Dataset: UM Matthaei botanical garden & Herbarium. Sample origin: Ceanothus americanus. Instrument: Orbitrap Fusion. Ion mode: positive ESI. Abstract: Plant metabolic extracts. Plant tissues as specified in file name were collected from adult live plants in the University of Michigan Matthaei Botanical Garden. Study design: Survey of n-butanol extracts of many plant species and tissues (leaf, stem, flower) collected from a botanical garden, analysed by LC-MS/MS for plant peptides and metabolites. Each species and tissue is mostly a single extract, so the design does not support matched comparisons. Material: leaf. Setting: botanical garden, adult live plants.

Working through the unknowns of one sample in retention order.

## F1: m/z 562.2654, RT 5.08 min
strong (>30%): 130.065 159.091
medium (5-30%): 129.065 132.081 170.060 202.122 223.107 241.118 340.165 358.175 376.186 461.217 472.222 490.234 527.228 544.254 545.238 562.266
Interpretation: Tentative composition C30H36N5O6+. (p = 0.79).
Fragment ions: 562.266 C30H36N5O6+ precursor; 545.238 C30H33N4O6+ (loss of NH3); 544.254 C30H34N5O5+ (loss of H2O); 527.228 C30H31N4O5+ (loss of H2O + NH3); 490.234 C28H32N3O5+ (loss of C2H4N2O); 461.217 C26H29N4O4+; 376.186 C19H26N3O5+; 358.175 C19H24N3O4+; 340.165 C19H22N3O3+; 241.118 C11H17N2O4+; 223.107 C11H15N2O3+; 202.122 C13H16NO+; 170.060 C11H8NO+; 159.091 C10H11N2+; 132.081 C9H10N+; 130.065 C9H8N+; 129.065 C5H9N2O2+

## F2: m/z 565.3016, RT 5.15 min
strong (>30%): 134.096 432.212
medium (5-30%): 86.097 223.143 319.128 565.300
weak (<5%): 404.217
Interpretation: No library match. No confident formula. By mass alone: 134.096 C9H12N+, 86.097 C5H12N+.

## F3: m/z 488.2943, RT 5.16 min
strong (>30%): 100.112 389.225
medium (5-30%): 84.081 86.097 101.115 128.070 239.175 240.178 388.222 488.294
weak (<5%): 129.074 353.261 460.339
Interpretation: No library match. No confident formula. By mass alone: 100.112 C6H14N+, 86.097 C5H12N+, 84.081 C5H10N+.

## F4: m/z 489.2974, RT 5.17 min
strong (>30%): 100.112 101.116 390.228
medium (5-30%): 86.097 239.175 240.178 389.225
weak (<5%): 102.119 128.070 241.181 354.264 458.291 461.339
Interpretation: Composition C30H42NaO4+; not identified further. This ion alone may not settle the call. Some main peaks are unassigned, so the spectrum may be mixed.

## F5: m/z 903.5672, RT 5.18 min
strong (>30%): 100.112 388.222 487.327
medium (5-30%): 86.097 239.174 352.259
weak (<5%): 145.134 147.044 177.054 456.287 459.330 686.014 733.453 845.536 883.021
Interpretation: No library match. No confident formula. By mass alone: 100.112 C6H14N+, 86.097 C5H12N+.

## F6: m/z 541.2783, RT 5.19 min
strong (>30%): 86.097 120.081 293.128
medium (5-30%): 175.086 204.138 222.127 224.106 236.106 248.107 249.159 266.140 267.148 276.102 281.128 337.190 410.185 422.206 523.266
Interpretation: Likely formula C32H36N4O4 ([M+H]+, ion C32H37N4O4+). (p = 0.75).
Fragment ions: 422.206 C24H28N3O4+; 410.185 C26H24N3O2+; 337.190 C21H25N2O2+; 293.128 C18H17N2O2+; 281.128 C17H17N2O2+; 276.102 C18H14NO2+; 267.148 C17H19N2O+; 266.140 C17H18N2O+•; 249.159 C14H21N2O2+; 248.107 C17H14NO+; 224.106 C15H14NO+; 222.127 C16H16N+; 204.138 C13H18NO+; 175.086 C10H11N2O+; 120.081 C8H10N+; 86.097 C5H12N+
Ranked candidates for C32H36N4O4 [M+H]+: CCC(C)C1NC(=O)C(NC(=O)C(N)Cc2ccccc2)C(c2ccccc2)Oc2ccc(cc2)C=CNC1=O (in silico) 0.09; CC(C)CC1NC(=O)C(NC(=O)C(N)Cc2ccccc2)C(c2ccccc2)Oc2ccc(cc2)C=CNC1=O (in silico) 0.03; not listed 0.88

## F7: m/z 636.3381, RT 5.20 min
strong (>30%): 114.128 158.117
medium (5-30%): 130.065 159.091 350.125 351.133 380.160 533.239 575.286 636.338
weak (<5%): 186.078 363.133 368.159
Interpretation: Tentative composition C34H46N5O7+. (p = 0.53).
Fragment ions: 636.338 C34H46N5O7+ precursor; 575.286 C32H39N4O6+ (loss of C2H7NO); 533.239 C29H33N4O6+; 380.160 C21H22N3O4+; 368.159 C20H22N3O4+; 351.133 C20H19N2O4+; 186.078 C9H8N5+; 159.091 C10H11N2+; 158.117 C8H16NO2+; 130.065 C9H8N+; 114.128 C7H16N+

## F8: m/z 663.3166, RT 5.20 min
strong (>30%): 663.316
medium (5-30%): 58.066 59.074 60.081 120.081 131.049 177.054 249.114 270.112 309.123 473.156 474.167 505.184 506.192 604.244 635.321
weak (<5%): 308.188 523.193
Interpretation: Tentative composition C39H43N4O6+. (p = 0.70).
Fragment ions: 663.316 C39H43N4O6+ precursor; 635.321 C38H43N4O5+ (loss of CO); 604.244 C36H34N3O6+ (loss of C3H9N); 523.193 C36H27O4+; 474.167 C26H24N3O6+; 309.123 C18H17N2O3+; 308.188 C20H24N2O+•; 270.112 C16H16NO3+; 249.114 C15H13N4+; 177.054 C10H9O3+; 131.049 C9H7O+; 120.081 C8H10N+; 60.081 C3H10N+; 58.066 C3H8N+
Ranked candidates for C39H42N4O6 [M+H]+: C[N+](C)(C)C(Cc1ccccc1)C(=O)NC1C(O)=NC(Cc2ccccc2)C(O)=NC(C(=O)[O-])Cc2ccc(cc2)OC1c1ccccc1 (in silico) 0.15; not listed 0.85

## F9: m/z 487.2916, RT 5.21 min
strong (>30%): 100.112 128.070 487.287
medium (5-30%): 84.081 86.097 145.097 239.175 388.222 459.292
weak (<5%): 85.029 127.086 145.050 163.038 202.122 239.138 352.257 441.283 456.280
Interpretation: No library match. Ranked ion formulas (unconfirmed): C26H39N4O5+ 0.58. Top candidate: [M+H]+ of C26H38N4O5. Under C26H39N4O5+: main product ions: 388.222 C21H30N3O4+, 239.175 C13H23N2O2+, 239.138 C12H19N2O3+, 202.122 C13H16NO+, 145.097 C6H13N2O2+, 145.050 C6H9O4+, 128.070 C6H10NO2+, 127.086 C6H11N2O+, 100.112 C6H14N+, 86.097 C5H12N+, 84.081 C5H10N+.

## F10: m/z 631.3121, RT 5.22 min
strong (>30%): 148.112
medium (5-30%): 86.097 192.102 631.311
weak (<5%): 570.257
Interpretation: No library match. No confident formula. By mass alone: 148.112 C10H14N+, 86.097 C5H12N+.

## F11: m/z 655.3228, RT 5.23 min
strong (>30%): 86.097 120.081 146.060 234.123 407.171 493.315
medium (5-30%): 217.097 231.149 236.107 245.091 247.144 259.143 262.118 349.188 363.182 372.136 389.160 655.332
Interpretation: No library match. No confident formula. By mass alone: 120.081 C8H10N+, 86.097 C5H12N+.

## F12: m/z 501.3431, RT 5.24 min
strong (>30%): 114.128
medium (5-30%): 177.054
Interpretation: Tentative composition C28H45N4O4+. (p = 0.57).
Fragment ions: 177.054 C10H9O3+; 114.128 C7H16N+
Ranked candidates for C28H44N4O4 [M+H]+: Frangulanine, CCC(C)C(C(=O)NC1C(O)=NC(CC(C)C)C(O)=NC=Cc2ccc(cc2)OC1C(C)C)N(C)C 0.42; Adouetine X, CCC(C)C1N=C(O)C(NC(=O)C(CC(C)C)N(C)C)C(C(C)C)Oc2ccc(cc2)C=CN=C1O 0.05; not listed 0.53

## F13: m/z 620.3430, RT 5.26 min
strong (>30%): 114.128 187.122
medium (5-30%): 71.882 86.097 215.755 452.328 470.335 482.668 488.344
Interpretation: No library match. No confident formula. By mass alone: 114.128 C7H16N+, 86.097 C5H12N+.

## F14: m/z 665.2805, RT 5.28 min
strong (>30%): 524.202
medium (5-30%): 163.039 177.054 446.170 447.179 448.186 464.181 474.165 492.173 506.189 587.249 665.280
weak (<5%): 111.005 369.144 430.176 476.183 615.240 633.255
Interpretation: Composition C31H46NaO14+; not identified further. A better scan would help confirm this.

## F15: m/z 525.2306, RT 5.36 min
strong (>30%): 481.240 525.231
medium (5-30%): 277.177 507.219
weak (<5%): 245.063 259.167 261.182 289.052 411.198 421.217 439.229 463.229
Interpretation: Likely formula C24H38O11 ([M+Na]+, ion C24H38NaO11+). (p = 0.89).
Fragment ions: 525.231 C24H38NaO11+ precursor; 507.219 C24H36NaO10+ (loss of H2O); 481.240 C23H38NaO9+ (loss of CO2); 463.229 C23H36NaO8+ (loss of CH2O3); 439.229 C21H36NaO8+ (loss of C3H2O3); 411.198 C19H32NaO8+; 289.052 C9H14NaO9+; 277.177 C15H26NaO3+; 261.182 C15H26NaO2+; 259.167 C15H24NaO2+; 245.063 C8H14NaO7+

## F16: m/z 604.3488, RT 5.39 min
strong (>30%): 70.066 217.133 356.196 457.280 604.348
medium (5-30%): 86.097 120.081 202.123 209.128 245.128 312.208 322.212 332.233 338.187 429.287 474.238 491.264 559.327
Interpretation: Likely formula C34H45N5O5 ([M+H]+, ion C34H46N5O5+). (p = 0.81).
Fragment ions: 604.348 C34H46N5O5+ precursor; 559.327 C33H43N4O4+ (loss of CH3NO); 491.264 C28H35N4O4+; 474.238 C28H32N3O4+; 457.280 C25H37N4O4+; 429.287 C24H37N4O3+; 356.196 C20H26N3O3+; 338.187 C20H24N3O2+; 332.233 C19H30N3O2+; 322.212 C17H28N3O3+; 312.208 C19H26N3O+; 217.133 C13H17N2O+; 209.128 C11H17N2O2+; 202.123 C13H16NO+; 120.081 C8H10N+; 86.097 C5H12N+; 70.066 C4H8N+
Ranked candidates for C34H45N5O5 [M+H]+: CCC(C)C1NC(=O)C(NC(=O)C2CCCN2C(=O)C(N)Cc2ccccc2)C(C(C)C)Oc2ccc(cc2)C=CNC1=O (in silico) 0.05; CC(C)CC1NC(=O)C(NC(=O)C2CCCN2C(=O)C(N)Cc2ccccc2)C(C(C)C)Oc2ccc(cc2)C=CNC1=O (in silico) 0.05; not listed 0.90

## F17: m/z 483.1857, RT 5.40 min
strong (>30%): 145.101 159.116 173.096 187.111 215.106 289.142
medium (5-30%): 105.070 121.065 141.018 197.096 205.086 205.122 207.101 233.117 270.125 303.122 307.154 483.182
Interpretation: Tentative composition C21H32NaO11+. A better scan would help confirm this. (p = 0.58).
Fragment ions: 483.182 C21H32NaO11+ precursor; 307.154 C17H23O5+; 303.122 C15H20NaO5+; 233.117 C14H17O3+; 215.106 C14H15O2+; 207.101 C12H15O3+; 205.122 C13H17O2+; 205.086 C12H13O3+; 197.096 C14H13O+; 187.111 C13H15O+; 173.096 C12H13O+; 159.116 C12H15+; 145.101 C11H13+; 141.018 C6H5O4+; 121.065 C8H9O+; 105.070 C8H9+

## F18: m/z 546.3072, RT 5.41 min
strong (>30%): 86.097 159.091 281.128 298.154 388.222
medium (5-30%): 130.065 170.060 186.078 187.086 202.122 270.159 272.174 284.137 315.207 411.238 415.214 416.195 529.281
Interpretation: Likely formula C31H39N5O4 ([M+H]+, ion C31H40N5O4+). Class: Carboxylic acids and derivatives. (p = 0.77).
Fragment ions: 529.281 C31H37N4O4+ (loss of NH3); 415.214 C25H27N4O2+; 411.238 C23H31N4O3+; 388.222 C21H30N3O4+; 315.207 C19H27N2O2+; 298.154 C17H20N3O2+; 281.128 C17H17N2O2+; 270.159 C13H22N2O4+•; 202.122 C13H16NO+; 187.086 C11H11N2O+; 186.078 C9H8N5+; 170.060 C11H8NO+; 159.091 C10H11N2+; 130.065 C9H8N+; 86.097 C5H12N+

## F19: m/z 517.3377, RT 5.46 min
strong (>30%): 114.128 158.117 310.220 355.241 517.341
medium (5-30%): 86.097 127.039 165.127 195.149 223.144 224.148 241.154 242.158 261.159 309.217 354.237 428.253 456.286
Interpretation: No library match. Ranked ion formulas (unconfirmed): C28H45N4O5+ 0.11. By mass alone: 127.039 C6H7O3+, 114.128 C7H16N+, 86.097 C5H12N+.

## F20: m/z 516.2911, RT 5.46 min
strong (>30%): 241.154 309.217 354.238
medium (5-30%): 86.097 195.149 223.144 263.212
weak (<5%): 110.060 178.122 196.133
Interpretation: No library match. Ranked ion formulas (unconfirmed): C24H42N3O9+ 0.23. Losses from the precursor: C6H10O5 to 354.238. By mass alone: 86.097 C5H12N+.

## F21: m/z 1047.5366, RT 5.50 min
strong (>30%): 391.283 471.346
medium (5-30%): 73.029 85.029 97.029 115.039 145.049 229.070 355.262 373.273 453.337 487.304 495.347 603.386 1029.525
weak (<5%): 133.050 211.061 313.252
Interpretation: Likely formula C51H82O22 ([M+H]+, ion C51H83O22+). (p = 0.84).
Fragment ions: 1029.525 C51H81O21+ (loss of H2O); 495.347 C32H47O4+; 487.304 C29H43O6+; 471.346 C30H47O4+; 453.337 C30H45O3+; 391.283 C24H39O4+; 373.273 C24H37O3+; 355.262 C24H35O2+; 313.252 C22H33O+; 229.070 C10H13O6+; 211.061 C10H11O5+; 145.049 C6H9O4+; 133.050 C5H9O4+; 115.039 C5H7O3+; 97.029 C5H5O2+; 85.029 C4H5O2+; 73.029 C3H5O2+

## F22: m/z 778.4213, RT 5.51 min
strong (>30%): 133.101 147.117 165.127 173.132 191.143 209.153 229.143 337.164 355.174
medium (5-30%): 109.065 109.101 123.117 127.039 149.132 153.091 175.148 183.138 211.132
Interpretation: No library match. No confident formula. By mass alone: 173.132 C13H17+, 149.132 C11H17+, 147.117 C11H15+, 133.101 C10H13+, 123.117 C9H15+, 109.101 C8H13+.

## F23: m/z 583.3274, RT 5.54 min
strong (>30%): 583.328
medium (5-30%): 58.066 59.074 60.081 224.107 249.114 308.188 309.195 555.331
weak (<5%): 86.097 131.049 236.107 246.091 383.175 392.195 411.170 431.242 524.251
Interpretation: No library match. No confident formula. Losses from the precursor: CO to 555.331. By mass alone: 86.097 C5H12N+, 60.081 C3H10N+, 58.066 C3H8N+.

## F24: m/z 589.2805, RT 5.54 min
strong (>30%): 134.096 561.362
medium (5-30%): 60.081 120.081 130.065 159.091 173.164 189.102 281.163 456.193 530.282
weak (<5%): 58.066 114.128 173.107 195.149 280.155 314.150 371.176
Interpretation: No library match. No confident formula. By mass alone: 159.091 C10H11N2+, 134.096 C9H12N+, 130.065 C9H8N+, 120.081 C8H10N+, 60.081 C3H10N+.

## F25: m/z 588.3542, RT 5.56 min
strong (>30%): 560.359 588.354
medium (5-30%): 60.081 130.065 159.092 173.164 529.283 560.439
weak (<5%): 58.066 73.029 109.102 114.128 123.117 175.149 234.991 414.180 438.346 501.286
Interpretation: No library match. No confident formula. Losses from the precursor: CO to 560.359, C3H9N to 529.283. By mass alone: 159.092 C10H11N2+, 130.065 C9H8N+, 123.117 C9H15+, 114.128 C7H16N+, 109.102 C8H13+, 73.029 C3H5O2+, 60.081 C3H10N+, 58.066 C3H8N+.
